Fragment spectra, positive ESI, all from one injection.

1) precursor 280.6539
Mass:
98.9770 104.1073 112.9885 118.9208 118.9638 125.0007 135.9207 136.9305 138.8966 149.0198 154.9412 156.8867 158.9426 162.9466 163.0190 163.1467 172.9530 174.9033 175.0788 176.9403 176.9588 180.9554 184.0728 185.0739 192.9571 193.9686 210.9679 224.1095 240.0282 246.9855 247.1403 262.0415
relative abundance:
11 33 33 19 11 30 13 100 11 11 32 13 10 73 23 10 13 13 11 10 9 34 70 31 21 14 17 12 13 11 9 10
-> Likely inorganic or metal-containing ion. RT = 8.9 min

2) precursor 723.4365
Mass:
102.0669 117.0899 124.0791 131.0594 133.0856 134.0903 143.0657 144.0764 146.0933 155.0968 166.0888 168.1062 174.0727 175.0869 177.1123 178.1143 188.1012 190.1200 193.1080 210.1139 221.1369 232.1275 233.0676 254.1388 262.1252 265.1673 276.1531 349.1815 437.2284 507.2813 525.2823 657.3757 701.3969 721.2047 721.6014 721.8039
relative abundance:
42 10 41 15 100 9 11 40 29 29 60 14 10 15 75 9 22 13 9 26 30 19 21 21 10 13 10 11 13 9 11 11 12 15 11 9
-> [M+H]+ of C32H66O17; probably HO-PEG16-OH, OCCOCCOCCOCCOCCOCCOCCOCCOCCOCCOCCOCCOCCOCCOCCOCCO or a near isomer. RT = 6.3 min

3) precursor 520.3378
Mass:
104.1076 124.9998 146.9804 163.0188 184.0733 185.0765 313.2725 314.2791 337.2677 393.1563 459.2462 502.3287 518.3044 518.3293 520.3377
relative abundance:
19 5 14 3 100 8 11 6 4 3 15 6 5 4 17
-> Likely formula C26H50NO7P ([M+H]+, ion C26H51NO7P+). Likely class: Glycerophospholipids. RT = 8.5 min.
Annotated peaks: 104.1076: C5H14NO+; 124.9998: C2H6O4P+; 184.0733: C5H15NO4P+; 313.2725: C19H37O3+; 502.3287: C26H49NO6P+ loss of H2O; 520.3377: C26H51NO7P+ (precursor)

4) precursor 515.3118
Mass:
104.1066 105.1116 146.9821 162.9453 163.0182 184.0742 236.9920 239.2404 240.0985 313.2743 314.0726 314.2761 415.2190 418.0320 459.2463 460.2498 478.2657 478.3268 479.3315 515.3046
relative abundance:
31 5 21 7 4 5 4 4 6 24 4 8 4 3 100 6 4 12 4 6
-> Neutral losses: C4H8 to 459.2463. By mass alone: 104.1066 C5H14NO+. Often a marker: 104.1066 (choline); isomers are possible. RT = 8.7 min

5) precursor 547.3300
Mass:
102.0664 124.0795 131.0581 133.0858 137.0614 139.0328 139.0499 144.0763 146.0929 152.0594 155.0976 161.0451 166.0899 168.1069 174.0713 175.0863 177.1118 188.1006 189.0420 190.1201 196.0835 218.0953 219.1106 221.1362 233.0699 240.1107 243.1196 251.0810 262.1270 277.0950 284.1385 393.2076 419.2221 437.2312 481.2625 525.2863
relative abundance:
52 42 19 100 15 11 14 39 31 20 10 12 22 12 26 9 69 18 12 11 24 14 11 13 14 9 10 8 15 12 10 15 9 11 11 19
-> Tentatively dodecaethylene glycol, OCCOCCOCCOCCOCCOCCOCCOCCOCCOCCOCCOCCO (C24H50O13, [M+H]+). RT = 6.3 min

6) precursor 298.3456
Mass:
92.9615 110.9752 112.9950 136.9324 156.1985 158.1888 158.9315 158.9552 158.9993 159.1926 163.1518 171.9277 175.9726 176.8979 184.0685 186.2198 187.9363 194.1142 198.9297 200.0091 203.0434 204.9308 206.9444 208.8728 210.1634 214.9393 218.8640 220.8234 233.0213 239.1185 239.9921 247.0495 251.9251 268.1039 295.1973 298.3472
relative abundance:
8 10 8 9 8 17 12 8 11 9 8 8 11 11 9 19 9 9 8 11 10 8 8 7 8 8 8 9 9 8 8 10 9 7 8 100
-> Best ion formula, uncertain: C20H44N+. RT = 9.3 min

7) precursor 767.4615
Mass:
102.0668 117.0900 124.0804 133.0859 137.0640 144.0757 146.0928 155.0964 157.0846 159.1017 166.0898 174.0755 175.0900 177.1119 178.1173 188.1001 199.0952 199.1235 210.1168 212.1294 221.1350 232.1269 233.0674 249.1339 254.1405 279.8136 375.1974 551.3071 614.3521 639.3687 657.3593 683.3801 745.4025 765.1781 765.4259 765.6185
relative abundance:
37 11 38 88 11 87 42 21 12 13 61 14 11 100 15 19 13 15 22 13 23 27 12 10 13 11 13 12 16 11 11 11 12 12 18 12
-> Tentatively HO-PEG17-OH, OCCOCCOCCOCCOCCOCCOCCOCCOCCOCCOCCOCCOCCOCCOCCOCCOCCO (C34H70O18, [M+H]+). RT = 6.4 min

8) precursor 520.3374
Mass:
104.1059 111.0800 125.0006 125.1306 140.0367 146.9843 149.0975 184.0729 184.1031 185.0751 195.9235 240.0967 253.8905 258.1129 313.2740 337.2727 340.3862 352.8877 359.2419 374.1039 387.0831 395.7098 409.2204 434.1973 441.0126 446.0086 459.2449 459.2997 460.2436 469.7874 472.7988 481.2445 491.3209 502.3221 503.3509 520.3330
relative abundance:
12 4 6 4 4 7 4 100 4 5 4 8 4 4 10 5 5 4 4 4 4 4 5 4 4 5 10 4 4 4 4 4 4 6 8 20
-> Tentatively the lipid LPC 18:2 (C26H50NO7P, [M+H]+). RT = 8.6 min.
Annotated peaks: 104.1059: C5H14NO+; 111.0800: C7H11O+; 125.0006: C2H6O4P+; 146.9843: C4H4O4P+; 184.0729: C5H15NO4P+; 258.1129: C15H16NO3+; 313.2740: C19H37O3+; 337.2727: C21H37O3+; 520.3330: C26H51NO7P+ (precursor)

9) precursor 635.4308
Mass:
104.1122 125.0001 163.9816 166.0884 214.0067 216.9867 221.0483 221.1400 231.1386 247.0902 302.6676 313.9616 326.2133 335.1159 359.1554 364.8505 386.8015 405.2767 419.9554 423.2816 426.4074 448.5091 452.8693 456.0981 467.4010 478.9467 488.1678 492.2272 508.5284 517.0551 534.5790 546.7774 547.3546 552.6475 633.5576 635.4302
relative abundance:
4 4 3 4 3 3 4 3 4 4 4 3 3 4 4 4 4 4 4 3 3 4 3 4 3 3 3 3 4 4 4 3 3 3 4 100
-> Best ion formula, uncertain: C31H64NaO11+. This ion alone may not settle the call. RT = 9.0 min

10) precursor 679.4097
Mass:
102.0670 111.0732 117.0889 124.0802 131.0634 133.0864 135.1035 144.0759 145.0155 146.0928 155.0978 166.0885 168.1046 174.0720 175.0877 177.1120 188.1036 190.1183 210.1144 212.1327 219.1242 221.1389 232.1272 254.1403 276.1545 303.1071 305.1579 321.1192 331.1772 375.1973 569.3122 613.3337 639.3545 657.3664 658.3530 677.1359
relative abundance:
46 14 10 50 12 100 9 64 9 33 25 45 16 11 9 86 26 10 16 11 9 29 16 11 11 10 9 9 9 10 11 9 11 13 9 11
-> Tentatively HO-PEG15-OH, OCCOCCOCCOCCOCCOCCOCCOCCOCCOCCOCCOCCOCCOCCOCCO (C30H62O16, [M+H]+). This scan alone may not settle the call. RT = 6.3 min.
Annotated peaks: 133.0864: C6H13O3+; 177.1120: C8H17O4+; 221.1389: C10H21O5+; 303.1071: C13H19O8+; 305.1579: C14H25O7+; 321.1192: C13H21O9+
Chance of each structure for C30H62O16 [M+H]+: HO-PEG15-OH, OCCOCCOCCOCCOCCOCCOCCOCCOCCOCCOCCOCCOCCOCCOCCO, p=57%; not listed, p=43%

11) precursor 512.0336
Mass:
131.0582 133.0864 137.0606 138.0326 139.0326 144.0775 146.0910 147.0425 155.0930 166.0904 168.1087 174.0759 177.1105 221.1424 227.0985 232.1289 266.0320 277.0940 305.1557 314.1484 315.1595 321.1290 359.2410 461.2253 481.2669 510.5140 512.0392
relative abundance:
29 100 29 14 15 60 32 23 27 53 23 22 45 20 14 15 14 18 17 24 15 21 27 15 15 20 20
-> By mass alone: 146.0910 C5H12N3O2+, 137.0606 C8H9O2+. Formula candidates: C17H24BrKN5O4S+, score 0.15. RT = 5.7 min

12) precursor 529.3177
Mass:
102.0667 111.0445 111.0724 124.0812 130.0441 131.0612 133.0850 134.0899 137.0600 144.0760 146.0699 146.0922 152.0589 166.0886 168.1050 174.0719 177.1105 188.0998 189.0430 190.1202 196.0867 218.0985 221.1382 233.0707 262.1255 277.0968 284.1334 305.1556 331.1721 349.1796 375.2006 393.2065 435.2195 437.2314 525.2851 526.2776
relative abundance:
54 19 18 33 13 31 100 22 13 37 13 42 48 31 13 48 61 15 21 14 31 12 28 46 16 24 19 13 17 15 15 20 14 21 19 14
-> Best ion formula, uncertain: C24H49O12+. This ion alone may not settle the call. Some main peaks are unassigned, so the spectrum may be mixed. RT = 6.4 min

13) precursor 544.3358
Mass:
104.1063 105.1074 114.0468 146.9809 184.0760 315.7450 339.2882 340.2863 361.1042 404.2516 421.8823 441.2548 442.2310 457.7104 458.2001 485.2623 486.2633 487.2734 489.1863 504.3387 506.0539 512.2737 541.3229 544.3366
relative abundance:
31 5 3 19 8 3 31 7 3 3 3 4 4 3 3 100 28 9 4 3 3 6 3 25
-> Likely formula C26H52NO7P ([M+Na]+, ion C26H52NNaO7P+). Likely class: Glycerophospholipids. RT = 8.9 min.
Annotated peaks: 104.1063: C5H14NO+; 146.9809: C2H5NaO4P+; 184.0760: C12H10NO+; 485.2623: C23H43NaO7P+ loss of C3H9N; 544.3366: C26H52NNaO7P+ (precursor)

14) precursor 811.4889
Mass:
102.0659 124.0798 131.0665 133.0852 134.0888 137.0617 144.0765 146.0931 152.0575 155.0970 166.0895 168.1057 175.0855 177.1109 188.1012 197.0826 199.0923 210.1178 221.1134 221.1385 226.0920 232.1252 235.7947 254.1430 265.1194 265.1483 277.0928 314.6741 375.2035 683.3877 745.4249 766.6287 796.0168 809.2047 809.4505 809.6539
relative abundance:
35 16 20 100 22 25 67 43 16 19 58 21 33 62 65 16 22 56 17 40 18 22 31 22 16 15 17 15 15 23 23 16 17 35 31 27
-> Best ion formula, uncertain: C36H75O19+. RT = 6.4 min

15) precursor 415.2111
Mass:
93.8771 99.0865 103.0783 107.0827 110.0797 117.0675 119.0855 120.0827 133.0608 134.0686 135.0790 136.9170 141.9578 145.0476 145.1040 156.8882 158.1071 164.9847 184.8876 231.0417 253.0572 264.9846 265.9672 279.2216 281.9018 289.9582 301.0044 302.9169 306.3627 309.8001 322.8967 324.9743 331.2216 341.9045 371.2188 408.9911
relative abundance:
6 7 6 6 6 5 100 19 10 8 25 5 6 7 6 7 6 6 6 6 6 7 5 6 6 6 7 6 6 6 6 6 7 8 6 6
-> By mass alone: 119.0855 C9H11+. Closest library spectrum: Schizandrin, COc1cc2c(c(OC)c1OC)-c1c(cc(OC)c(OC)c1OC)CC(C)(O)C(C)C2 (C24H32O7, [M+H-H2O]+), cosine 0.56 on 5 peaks; too weak to name it. RT = 7.8 min

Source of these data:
Species: Homo sapiens
Instrument: maXis
Study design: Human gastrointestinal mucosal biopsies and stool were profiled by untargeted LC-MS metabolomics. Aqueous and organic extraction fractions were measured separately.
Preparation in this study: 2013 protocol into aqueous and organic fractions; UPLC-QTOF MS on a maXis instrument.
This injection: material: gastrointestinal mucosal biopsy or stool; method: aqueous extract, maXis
Data set: Human dataset
Repository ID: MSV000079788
